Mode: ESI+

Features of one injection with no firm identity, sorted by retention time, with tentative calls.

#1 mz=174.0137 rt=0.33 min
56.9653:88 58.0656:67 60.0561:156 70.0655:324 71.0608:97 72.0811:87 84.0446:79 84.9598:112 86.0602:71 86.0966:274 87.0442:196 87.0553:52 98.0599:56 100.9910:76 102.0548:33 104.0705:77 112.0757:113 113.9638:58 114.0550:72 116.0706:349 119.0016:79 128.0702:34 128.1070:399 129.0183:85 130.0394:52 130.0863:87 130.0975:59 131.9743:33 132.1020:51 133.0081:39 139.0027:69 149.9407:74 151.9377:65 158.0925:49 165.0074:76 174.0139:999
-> No formula scored well. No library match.

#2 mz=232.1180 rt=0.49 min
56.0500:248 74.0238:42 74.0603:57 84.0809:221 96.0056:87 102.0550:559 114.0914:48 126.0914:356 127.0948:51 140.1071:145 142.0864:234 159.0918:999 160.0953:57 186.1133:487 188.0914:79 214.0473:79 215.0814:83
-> Likely formula C10H17NO5 ([M+H]+, ion C10H18NO5+). Likely class: Carboxylic acids and derivatives.
Assigned peaks: 56.0500 = C3H6N+ | 74.0238 = C2H4NO2+ | 74.0603 = C3H8NO+ | 84.0809 = C5H10N+ | 102.0550 = C4H8NO2+ | 114.0914 = C6H12NO+ | 126.0914 = C7H12NO+ | 140.1071 = C8H14NO+ (loss of C2H4O4) | 142.0864 = C7H12NO2+ (loss of C3H6O3) | 186.1133 = C9H16NO3+ (loss of CH2O2) | 188.0914 = C8H14NO4+ (loss of C2H4O)

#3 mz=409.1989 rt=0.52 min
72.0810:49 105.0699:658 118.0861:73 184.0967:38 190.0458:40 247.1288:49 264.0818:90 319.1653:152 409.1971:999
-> Low-mass fragments fit 118.0861 C5H12NO2+, 105.0699 C8H9+, 72.0810 C4H10N+. No formula scored well. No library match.

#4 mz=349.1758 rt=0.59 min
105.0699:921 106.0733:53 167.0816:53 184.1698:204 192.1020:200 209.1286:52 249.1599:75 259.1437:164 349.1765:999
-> Best ion formula, uncertain: C18H25N2O5+. Another ion of the same compound would help confirm this.
Assigned peaks: 105.0699 = C8H9+ | 167.0816 = C8H11N2O2+ | 192.1020 = C11H14NO2+ | 209.1286 = C11H17N2O2+ | 249.1599 = C14H21N2O2+ | 259.1437 = C15H19N2O2+ (loss of C3H6O3) | 349.1765 = precursor

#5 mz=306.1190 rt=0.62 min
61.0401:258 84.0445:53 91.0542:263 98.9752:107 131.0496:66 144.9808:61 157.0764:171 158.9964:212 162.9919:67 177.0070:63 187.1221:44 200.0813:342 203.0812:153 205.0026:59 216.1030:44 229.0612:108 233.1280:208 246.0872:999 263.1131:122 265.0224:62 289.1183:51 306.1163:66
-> Losses from the precursor: HNCO to 263.1131. Low-mass fragments fit 91.0542 C7H7+, 84.0445 C4H6NO+. Possible markers: 91.0542 (benzyl or tropylium). No formula scored well. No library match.

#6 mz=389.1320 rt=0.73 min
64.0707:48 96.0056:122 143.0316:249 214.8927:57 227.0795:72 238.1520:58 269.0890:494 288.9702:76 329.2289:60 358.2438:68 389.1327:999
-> Best ion formula, uncertain: C17H22N2NaO7+.
Assigned peaks: 96.0056 = C2H3NNaO2+ | 143.0316 = C4H8NaO4+ | 227.0795 = C11H12N2NaO2+ | 269.0890 = C13H14N2NaO3+ | 389.1327 = precursor
Chance of each structure for C17H22N2O7 [M+Na]+: C=CC(=O)Nc1ccc(C(=O)C(NC(C)=O)C(O)C(O)C(O)CO)cc1: 11% | 1-beta-D-Glucopyranosyl-L-tryptophan, NC(Cc1cn(C2OC(CO)C(O)C(O)C2O)c2ccccc12)C(=O)O: 4% | other: 85%

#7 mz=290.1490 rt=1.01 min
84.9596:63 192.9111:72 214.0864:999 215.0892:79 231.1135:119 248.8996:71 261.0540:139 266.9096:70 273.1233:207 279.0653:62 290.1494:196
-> Losses from the precursor: NH3 to 273.1233. Tentative formulas, best first: C15H20N3O3+ (score 0.76, explains 49%). If right, neutral C15H19N3O3, [M+H]+. Assuming C15H20N3O3+: fragment formulas: 273.1233 C15H17N2O3+, 231.1135 C13H15N2O2+, 214.0864 C13H12NO2+. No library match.

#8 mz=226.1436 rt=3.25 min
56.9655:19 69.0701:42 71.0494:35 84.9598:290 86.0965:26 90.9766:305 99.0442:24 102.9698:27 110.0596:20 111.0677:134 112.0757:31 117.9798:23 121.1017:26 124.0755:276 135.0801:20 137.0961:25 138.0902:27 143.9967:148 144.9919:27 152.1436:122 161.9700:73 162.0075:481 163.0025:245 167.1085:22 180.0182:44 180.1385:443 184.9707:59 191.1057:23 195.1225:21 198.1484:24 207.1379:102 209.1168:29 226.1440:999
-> Best ion formula, uncertain: C12H20NO3+. This scan alone may not settle the call.

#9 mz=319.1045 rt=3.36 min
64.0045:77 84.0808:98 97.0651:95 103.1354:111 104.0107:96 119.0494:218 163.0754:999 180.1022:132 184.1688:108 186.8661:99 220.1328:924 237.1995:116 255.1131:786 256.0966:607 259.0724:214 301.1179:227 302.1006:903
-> Low-mass fragments fit 97.0651 C6H9O+, 84.0808 C5H10N+. No formula scored well. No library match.

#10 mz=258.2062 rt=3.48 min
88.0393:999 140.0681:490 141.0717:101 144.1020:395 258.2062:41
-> Low-mass fragments fit 144.1020 C7H14NO2+, 88.0393 C3H6NO2+. No formula scored well. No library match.

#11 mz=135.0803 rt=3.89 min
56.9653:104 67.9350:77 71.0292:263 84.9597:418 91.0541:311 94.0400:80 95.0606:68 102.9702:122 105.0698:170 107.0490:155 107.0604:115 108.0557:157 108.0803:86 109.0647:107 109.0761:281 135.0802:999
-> Best ion formula, uncertain: C9H11O+. Possibly formed in the source.

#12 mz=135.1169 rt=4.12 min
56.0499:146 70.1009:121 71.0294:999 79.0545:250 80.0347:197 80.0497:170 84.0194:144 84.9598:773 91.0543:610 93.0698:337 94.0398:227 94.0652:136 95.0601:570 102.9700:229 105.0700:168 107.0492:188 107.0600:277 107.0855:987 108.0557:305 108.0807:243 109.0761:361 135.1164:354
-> Best ion formula, uncertain: C10H15+.

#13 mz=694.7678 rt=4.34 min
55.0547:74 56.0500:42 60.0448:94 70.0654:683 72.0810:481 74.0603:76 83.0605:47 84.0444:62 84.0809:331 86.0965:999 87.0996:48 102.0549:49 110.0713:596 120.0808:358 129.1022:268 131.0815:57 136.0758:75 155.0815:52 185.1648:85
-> Low-mass fragments fit 155.0815 C7H11N2O2+, 136.0758 C8H10NO+, 131.0815 C5H11N2O2+, 129.1022 C6H13N2O+, 120.0808 C8H10N+, 110.0713 C5H8N3+, 86.0965 C5H12N+, 84.0809 C5H10N+, 84.0444 C4H6NO+, 74.0603 C3H8NO+, 72.0810 C4H10N+, 70.0654 C4H8N+, 60.0448 C2H6NO+, 55.0547 C4H7+. Possible markers: 120.0808 (phenylalanine immonium), 110.0713 (histidine immonium), 86.0965 (leucine or isoleucine immonium). No formula scored well. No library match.

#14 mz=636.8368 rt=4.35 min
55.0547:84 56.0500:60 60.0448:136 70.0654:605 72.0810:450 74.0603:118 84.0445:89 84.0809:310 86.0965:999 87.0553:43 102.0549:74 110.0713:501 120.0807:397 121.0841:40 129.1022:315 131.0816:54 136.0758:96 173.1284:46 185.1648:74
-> Low-mass fragments fit 136.0758 C8H10NO+, 131.0816 C5H11N2O2+, 129.1022 C6H13N2O+, 120.0807 C8H10N+, 110.0713 C5H8N3+, 102.0549 C4H8NO2+, 86.0965 C5H12N+, 84.0809 C5H10N+, 84.0445 C4H6NO+, 74.0603 C3H8NO+, 72.0810 C4H10N+, 70.0654 C4H8N+, 60.0448 C2H6NO+, 56.0500 C3H6N+, 55.0547 C4H7+. Possible markers: 120.0807 (phenylalanine immonium), 110.0713 (histidine immonium), 86.0965 (leucine or isoleucine immonium). No formula scored well. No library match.

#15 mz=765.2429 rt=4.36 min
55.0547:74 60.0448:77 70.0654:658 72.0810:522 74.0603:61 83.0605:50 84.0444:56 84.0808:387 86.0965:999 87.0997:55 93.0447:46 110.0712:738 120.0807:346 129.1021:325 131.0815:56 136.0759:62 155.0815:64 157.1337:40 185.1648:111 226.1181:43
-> Low-mass fragments fit 155.0815 C7H11N2O2+, 136.0759 C8H10NO+, 131.0815 C5H11N2O2+, 129.1021 C6H13N2O+, 120.0807 C8H10N+, 110.0712 C5H8N3+, 86.0965 C5H12N+, 84.0808 C5H10N+, 84.0444 C4H6NO+, 74.0603 C3H8NO+, 72.0810 C4H10N+, 70.0654 C4H8N+, 60.0448 C2H6NO+, 55.0547 C4H7+. Possible markers: 120.0807 (phenylalanine immonium), 110.0712 (histidine immonium), 86.0965 (leucine or isoleucine immonium). No formula scored well. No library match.

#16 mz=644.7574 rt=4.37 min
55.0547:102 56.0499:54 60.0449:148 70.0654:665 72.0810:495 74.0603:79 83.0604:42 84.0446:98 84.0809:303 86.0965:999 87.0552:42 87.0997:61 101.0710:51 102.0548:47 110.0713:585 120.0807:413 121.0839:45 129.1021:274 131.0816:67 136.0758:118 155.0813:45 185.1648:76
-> Low-mass fragments fit 136.0758 C8H10NO+, 131.0816 C5H11N2O2+, 129.1021 C6H13N2O+, 120.0807 C8H10N+, 110.0713 C5H8N3+, 101.0710 C4H9N2O+, 86.0965 C5H12N+, 84.0809 C5H10N+, 84.0446 C4H6NO+, 74.0603 C3H8NO+, 72.0810 C4H10N+, 70.0654 C4H8N+, 60.0449 C2H6NO+, 56.0499 C3H6N+, 55.0547 C4H7+. Possible markers: 120.0807 (phenylalanine immonium), 110.0713 (histidine immonium), 86.0965 (leucine or isoleucine immonium). No formula scored well. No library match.
